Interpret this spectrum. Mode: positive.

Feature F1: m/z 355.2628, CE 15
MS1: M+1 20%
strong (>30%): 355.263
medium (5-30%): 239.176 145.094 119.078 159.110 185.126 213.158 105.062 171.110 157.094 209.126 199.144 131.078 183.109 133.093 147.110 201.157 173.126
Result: Composition C24H35O2+; not identified further. Another ion of the same compound would help confirm this. Much of the strong signal is not assigned to this ion. Eluted at 108 s.

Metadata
MS platform: Waters SYNAPT G2-S
